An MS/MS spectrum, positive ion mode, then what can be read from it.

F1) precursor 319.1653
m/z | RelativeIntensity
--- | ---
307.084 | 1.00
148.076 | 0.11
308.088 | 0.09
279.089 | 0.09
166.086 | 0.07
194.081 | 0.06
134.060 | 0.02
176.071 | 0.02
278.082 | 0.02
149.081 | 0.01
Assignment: Composition C17H23N2O4+; not identified further. This scan alone may not settle the call. Much of the strong signal is not assigned to this ion. Retention 2.8 min.
